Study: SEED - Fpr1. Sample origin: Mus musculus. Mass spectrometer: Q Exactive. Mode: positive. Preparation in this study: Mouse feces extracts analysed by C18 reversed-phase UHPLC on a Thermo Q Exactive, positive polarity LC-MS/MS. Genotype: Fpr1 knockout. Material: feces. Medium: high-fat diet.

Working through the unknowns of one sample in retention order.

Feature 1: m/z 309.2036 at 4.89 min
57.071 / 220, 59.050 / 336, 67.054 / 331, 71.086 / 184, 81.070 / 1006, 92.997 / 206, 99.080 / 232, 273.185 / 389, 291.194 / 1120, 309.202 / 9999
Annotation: Tentative composition C16H30NaO4+.
Annotated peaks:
- 309.202 C16H30NaO4+ (precursor)
- 99.080 C6H11O+
- 81.070 C6H9+
- 71.086 C5H11+
- 67.054 C5H7+
- 59.050 C3H7O+
- 57.071 C4H9+

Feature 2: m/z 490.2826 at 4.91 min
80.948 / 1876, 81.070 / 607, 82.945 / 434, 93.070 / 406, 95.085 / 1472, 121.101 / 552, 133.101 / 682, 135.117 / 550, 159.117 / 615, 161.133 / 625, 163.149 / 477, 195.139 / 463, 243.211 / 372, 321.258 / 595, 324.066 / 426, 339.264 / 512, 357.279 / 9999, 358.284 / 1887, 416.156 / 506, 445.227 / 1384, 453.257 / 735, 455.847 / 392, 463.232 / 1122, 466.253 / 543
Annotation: Composition C24H44NO7S+; not identified further.

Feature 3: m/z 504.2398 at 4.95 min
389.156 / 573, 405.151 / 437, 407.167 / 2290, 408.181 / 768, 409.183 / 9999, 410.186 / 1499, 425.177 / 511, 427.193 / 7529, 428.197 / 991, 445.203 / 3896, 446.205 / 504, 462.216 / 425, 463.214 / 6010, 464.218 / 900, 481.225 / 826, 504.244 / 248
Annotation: Formula candidates: C18H38N3O13+ (69% of fragment height). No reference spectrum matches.

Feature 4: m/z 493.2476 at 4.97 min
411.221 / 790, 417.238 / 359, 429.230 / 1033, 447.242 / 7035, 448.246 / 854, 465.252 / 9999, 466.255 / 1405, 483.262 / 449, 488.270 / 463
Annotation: Precursor loses CO to 465.252, CH2O2 to 447.242. Formula candidates: C24H37N4O5S+ (71% of fragment height). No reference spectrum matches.

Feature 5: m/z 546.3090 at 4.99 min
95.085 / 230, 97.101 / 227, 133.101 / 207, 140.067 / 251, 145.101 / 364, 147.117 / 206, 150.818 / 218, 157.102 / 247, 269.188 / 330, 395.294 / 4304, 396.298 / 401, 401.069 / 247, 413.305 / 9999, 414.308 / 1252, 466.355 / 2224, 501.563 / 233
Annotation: Composition C27H48NO8S+; not identified further. This scan alone may not settle the call.

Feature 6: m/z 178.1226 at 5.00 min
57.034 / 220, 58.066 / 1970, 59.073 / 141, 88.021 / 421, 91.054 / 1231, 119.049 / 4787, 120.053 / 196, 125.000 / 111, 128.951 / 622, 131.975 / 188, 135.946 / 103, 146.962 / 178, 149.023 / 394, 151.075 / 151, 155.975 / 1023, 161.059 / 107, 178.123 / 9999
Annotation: Composition C11H16NO+; not identified further. This scan alone may not settle the call.
Possible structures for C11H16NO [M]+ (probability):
- 25% (2-formylphenyl)methyl-trimethylazanium, C[N+](C)(C)Cc1ccccc1C=O
- 15% trimethyl(phenacyl)azanium, C[N+](C)(C)CC(=O)c1ccccc1
- 9% (3-formylphenyl)methyl-trimethylazanium, C[N+](C)(C)Cc1cccc(C=O)c1
- 6% (4-formylphenyl)methyl-trimethylazanium, C[N+](C)(C)Cc1ccc(C=O)cc1
- 45% other
Annotated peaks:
- 178.123 C11H16NO+ (precursor)
- 119.049 C8H7O+ (C3H9N lost)
- 91.054 C7H7+ (C4H9NO lost)
- 58.066 C3H8N+
- 57.034 C3H5O+

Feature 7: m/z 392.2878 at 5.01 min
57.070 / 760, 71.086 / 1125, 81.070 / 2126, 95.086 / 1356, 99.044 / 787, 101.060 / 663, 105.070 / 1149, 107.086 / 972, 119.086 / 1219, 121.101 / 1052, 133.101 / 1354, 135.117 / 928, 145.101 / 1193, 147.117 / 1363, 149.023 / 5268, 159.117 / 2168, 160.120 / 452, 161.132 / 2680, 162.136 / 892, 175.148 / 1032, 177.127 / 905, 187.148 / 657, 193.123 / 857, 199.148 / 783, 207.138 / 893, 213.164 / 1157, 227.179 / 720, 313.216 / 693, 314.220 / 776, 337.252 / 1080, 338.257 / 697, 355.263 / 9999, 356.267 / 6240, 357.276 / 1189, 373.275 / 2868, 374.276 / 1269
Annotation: Likely formula C24H38O4 ([M+H]+, ion C24H39O4+). The selected precursor is its M+1 isotope peak.

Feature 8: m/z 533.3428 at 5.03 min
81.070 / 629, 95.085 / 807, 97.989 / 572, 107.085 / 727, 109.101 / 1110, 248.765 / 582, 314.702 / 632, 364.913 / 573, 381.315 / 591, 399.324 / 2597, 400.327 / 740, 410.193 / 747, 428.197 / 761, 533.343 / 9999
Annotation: Tentative composition C29H50NaO7+. This scan alone may not settle the call.
Annotated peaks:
- 533.343 C29H50NaO7+ (precursor)
- 399.324 C25H44NaO2+
- 381.315 C27H41O+
- 109.101 C8H13+
- 107.085 C8H11+
- 95.085 C7H11+
- 81.070 C6H9+
